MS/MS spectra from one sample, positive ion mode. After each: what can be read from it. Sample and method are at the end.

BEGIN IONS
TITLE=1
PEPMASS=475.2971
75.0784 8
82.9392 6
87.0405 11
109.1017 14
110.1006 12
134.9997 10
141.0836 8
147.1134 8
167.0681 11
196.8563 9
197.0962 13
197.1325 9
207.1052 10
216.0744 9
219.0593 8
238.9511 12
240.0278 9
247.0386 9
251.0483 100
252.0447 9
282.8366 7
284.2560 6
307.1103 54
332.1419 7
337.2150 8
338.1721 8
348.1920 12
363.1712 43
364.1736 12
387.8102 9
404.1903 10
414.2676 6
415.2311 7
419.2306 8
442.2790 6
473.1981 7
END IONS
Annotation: Best ion formula, uncertain: C28H44O4P+. RT 504 s.

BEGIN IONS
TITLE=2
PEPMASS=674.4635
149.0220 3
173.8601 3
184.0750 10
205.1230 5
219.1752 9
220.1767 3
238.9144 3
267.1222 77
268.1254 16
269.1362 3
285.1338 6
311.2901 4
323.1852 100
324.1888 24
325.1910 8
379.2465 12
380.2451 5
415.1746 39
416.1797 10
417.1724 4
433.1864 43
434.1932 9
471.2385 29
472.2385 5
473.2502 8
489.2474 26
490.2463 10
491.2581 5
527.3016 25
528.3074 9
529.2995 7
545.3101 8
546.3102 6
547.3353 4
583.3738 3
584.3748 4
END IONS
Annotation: [M+NH4]+ of C39H60O8, probably CC(C)(C)c1cc(CCC(=O)OCC(CO)(CO)COC(=O)CCc2cc(C(C)(C)C)c(O)c(C(C)(C)C)c2)cc(C(C)(C)C)c1O. RT 510 s.
Ranked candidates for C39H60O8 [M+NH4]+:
- CC(C)(C)c1cc(CCC(=O)OCC(CO)(CO)COC(=O)CCc2cc(C(C)(C)C)c(O)c(C(C)(C)C)c2)cc(C(C)(C)C)c1O (0.77)
- not listed (0.23)
Peaks:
- 184.0750 C12H10NO+
- 205.1230 C13H17O2+
- 219.1752 C15H23O+ from *Cc1cc(C(C)(C)C)c(O)c(C(C)(C)C)c1
- 267.1222 C14H19O5+
- 285.1338 C14H21O6+
- 323.1852 C18H27O5+
- 379.2465 C22H35O5+
- 433.1864 C23H29O8+
- 473.2502 C27H37O7+
- 489.2474 C27H37O8+
- 545.3101 C31H45O8+

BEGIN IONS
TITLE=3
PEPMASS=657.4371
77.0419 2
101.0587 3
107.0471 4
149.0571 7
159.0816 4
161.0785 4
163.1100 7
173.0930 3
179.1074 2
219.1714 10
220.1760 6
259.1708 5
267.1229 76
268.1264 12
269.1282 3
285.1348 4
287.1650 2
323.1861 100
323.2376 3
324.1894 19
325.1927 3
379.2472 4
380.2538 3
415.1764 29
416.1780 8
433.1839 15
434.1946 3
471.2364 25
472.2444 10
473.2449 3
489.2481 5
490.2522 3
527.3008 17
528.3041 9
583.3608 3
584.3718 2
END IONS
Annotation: [M+H]+ of C39H60O8; best candidate, uncertain: CC(C)(C)c1cc(CCC(=O)OCC(CO)(CO)COC(=O)CCc2cc(C(C)(C)C)c(O)c(C(C)(C)C)c2)cc(C(C)(C)C)c1O. RT 511 s.
Ranked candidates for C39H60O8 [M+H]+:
- CC(C)(C)c1cc(CCC(=O)OCC(CO)(CO)COC(=O)CCc2cc(C(C)(C)C)c(O)c(C(C)(C)C)c2)cc(C(C)(C)C)c1O (0.64)
- CC(C)(C)c1cc(CCC(=O)OCC(C)(COC(=O)CCc2cc(C(C)(C)C)c(O)c(C(C)(C)C)c2)C(O)O)cc(C(C)(C)C)c1O (0.07)
- not listed (0.29)
Peaks:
- 267.1229 C14H19O5+
- 323.1861 C18H27O5+
- 415.1764 C23H27O7+
- 433.1839 C23H29O8+
- 471.2364 C27H35O7+
- 489.2481 C27H37O8+
- 527.3008 C31H43O7+

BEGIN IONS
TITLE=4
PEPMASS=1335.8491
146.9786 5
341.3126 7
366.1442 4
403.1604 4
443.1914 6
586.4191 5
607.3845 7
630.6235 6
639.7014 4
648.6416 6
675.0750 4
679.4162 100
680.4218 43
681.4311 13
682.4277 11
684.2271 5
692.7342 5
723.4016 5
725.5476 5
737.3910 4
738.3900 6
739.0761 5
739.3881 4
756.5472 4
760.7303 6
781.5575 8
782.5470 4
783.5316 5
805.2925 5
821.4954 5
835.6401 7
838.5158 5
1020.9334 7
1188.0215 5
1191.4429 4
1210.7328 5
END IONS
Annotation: Ion formula C78H120NaO16+; adduct and structure open. This ion alone may not settle the call. Some main peaks are unassigned, so the spectrum may be mixed. RT 512 s.

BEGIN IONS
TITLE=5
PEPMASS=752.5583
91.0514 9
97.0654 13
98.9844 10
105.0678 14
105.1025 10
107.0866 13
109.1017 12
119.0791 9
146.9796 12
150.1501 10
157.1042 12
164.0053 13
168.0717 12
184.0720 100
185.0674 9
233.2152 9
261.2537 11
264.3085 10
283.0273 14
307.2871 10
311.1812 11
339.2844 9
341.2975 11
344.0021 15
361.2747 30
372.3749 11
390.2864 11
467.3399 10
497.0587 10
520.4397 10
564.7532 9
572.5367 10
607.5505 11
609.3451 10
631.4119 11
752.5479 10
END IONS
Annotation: Best ion formula, uncertain: C43H79NO7P+. RT 528 s.
Peaks:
- 97.0654 C6H9O+
- 98.9844 H4O4P+
- 109.1017 C8H13+
- 184.0720 C5H15NO4P+
- 361.2747 C23H37O3+

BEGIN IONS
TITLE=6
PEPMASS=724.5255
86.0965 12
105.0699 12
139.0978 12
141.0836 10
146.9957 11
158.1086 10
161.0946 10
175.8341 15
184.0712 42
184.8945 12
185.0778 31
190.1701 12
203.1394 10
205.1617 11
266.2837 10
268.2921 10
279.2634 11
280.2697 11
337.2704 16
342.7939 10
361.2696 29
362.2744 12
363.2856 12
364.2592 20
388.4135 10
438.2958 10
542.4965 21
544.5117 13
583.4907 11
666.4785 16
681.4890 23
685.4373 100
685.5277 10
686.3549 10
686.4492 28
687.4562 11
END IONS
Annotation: Best ion formula, uncertain: C41H75NO7P+. Some main peaks are unassigned, so the spectrum may be mixed. RT 546 s.

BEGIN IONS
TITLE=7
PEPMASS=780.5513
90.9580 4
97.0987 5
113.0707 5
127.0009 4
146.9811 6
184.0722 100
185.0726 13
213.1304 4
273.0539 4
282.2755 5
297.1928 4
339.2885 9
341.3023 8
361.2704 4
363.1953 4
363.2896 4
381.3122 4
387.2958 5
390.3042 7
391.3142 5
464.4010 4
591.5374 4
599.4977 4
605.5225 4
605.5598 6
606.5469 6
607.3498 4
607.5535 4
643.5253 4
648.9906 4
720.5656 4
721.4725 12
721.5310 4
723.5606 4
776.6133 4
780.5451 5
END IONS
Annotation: Probably PC 36:5, C44H78NO8P, as [M+H]+. RT 550 s.
Peaks:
- 90.9580 CO3P+
- 184.0722 C5H15NO4P+
- 339.2885 C21H39O3+
- 606.5469 C38H72NO4+
- 780.5451 precursor

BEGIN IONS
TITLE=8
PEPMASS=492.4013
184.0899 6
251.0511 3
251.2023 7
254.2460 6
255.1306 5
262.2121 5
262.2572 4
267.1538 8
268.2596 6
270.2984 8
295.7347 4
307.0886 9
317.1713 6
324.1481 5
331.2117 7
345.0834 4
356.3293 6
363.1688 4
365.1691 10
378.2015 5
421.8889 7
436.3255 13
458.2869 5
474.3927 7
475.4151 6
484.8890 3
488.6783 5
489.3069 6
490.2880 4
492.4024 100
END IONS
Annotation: Best ion formula, uncertain: C28H55NNaO4+. This ion alone may not settle the call. RT 566 s.

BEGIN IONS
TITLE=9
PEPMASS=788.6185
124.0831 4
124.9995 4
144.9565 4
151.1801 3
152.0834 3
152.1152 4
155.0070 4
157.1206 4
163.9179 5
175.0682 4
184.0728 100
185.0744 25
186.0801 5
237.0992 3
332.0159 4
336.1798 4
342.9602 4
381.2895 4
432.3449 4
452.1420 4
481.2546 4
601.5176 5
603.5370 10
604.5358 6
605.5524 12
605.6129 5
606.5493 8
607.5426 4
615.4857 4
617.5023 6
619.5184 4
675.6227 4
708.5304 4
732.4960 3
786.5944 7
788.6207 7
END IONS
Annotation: Likely formula C44H86NO8P ([M+H]+, ion C44H87NO8P+). Class: Glycerophospholipids. RT 600 s.
Peaks:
- 184.0728 C5H15NO4P+
- 708.5304 C41H75NO6P+ (loss of C3H12O2)
- 788.6207 precursor

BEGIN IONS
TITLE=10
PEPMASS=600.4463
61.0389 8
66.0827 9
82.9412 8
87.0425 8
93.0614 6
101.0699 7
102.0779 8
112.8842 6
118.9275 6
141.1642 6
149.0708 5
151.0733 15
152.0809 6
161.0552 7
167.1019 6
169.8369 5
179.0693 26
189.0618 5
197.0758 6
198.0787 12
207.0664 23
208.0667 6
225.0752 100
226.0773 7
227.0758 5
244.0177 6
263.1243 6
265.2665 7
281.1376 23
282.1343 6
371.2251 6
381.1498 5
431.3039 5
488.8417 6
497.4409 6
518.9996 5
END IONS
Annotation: Best ion formula, uncertain: C33H62NO8+. This scan alone may not settle the call. RT 615 s.
Peaks:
- 141.1642 C10H21+
- 179.0693 C10H11O3+
- 207.0664 C14H9NO+•
- 225.0752 C11H13O5+
- 227.0758 C7H15O8+
- 281.1376 C15H21O5+
- 282.1343 C14H20NO5+

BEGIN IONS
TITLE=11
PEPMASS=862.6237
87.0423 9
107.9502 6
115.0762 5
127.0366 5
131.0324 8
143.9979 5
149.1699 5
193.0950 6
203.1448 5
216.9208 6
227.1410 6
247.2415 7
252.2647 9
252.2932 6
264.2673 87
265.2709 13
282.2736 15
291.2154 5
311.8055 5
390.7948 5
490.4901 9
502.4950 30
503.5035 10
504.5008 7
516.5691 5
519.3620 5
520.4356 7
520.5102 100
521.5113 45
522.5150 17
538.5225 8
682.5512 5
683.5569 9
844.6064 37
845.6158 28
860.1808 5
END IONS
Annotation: Tentatively the lipid Hex2Cer 34:1;O2 (C46H87NO13, [M+H]+). RT 626 s.
Peaks:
- 115.0762 C6H11O2+
- 247.2415 C18H31+
- 264.2673 C18H34N+
- 291.2154 C15H31O5+
- 502.4950 C34H64NO+
- 520.4356 C32H58NO4+
- 520.5102 C34H66NO2+
- 683.5569 C44H75O5+

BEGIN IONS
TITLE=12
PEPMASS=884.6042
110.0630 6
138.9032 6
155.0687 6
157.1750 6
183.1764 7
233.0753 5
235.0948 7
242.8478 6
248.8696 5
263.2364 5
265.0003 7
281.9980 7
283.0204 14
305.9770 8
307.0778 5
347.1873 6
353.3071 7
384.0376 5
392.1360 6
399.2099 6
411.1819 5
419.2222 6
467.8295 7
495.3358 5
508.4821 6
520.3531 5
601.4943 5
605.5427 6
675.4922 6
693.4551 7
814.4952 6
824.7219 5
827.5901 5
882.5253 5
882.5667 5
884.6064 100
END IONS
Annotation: Ion formula C46H87NNaO13+; adduct and structure open. This ion alone may not settle the call. RT 627 s.

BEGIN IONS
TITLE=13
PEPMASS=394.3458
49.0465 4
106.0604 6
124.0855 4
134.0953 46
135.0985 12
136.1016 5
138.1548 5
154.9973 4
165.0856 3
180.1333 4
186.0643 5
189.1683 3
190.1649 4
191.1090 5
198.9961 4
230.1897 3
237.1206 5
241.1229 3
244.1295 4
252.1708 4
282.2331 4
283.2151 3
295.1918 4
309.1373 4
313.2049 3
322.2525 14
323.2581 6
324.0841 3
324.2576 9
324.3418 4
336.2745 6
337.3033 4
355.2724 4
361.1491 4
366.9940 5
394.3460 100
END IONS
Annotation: Best ion formula, uncertain: C28H44N+. RT 634 s.

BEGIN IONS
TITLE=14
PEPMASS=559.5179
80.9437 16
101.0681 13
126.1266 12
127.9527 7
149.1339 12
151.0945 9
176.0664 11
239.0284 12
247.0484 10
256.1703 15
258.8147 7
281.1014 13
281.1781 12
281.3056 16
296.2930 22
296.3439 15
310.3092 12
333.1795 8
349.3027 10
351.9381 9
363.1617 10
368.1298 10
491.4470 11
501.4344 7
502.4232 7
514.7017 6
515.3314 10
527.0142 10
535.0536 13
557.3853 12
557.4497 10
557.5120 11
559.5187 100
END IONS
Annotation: Best ion formula, uncertain: C34H68N2NaO2+. This ion alone may not settle the call. RT 635 s.

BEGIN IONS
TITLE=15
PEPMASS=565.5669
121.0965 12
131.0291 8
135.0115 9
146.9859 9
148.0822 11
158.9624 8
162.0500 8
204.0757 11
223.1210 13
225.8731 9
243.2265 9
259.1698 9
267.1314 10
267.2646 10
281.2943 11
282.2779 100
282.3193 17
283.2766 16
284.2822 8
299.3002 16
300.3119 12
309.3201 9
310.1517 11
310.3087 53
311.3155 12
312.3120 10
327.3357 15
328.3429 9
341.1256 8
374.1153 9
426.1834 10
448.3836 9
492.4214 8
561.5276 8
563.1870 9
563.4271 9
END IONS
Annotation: Best ion formula, uncertain: C36H73N2O2+. RT 635 s.
Ranked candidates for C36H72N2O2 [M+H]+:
- N-[2-(hexadecanoylamino)ethyl]octadecanamide, CCCCCCCCCCCCCCCCCC(=O)NCCNC(=O)CCCCCCCCCCCCCCC (0.20)
- N-[4-(hexadecanoylamino)butyl]hexadecanamide, CCCCCCCCCCCCCCCC(=O)NCCCCNC(=O)CCCCCCCCCCCCCCC (0.05)
- not listed (0.75)
Peaks:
- 121.0965 C4H13N2O2+
- 281.2943 C18H37N2+
- 282.2779 C18H36NO+
- 310.3087 C20H40NO+
- 327.3357 C20H43N2O+

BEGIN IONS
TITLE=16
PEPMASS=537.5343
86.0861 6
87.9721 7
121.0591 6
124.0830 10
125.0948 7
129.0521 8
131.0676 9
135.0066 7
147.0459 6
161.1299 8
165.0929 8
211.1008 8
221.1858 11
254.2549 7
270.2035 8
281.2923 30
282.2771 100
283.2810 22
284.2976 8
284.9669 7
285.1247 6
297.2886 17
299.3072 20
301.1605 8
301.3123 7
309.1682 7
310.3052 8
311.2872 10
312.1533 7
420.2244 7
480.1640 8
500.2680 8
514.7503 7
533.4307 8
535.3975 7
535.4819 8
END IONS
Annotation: Best ion formula, uncertain: C34H69N2O2+. This scan alone may not settle the call. RT 636 s.
Ranked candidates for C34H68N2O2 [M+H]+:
- N-[2-(hexadecanoylamino)ethyl]hexadecanamide, CCCCCCCCCCCCCCCC(=O)NCCNC(=O)CCCCCCCCCCCCCCC (0.27)
- 2-hexyl-N-[2-(2-hexyldecanoylamino)ethyl]decanamide, CCCCCCCCC(CCCCCC)C(=O)NCCNC(=O)C(CCCCCC)CCCCCCCC (0.03)
- not listed (0.70)
Peaks:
- 282.2771 C18H36NO+
- 297.2886 C18H37N2O+

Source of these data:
Mass spectrometer: maXis
Method: maXis
Run type: blank
Dataset: Rapid Response non-CF1
Tags: sputum
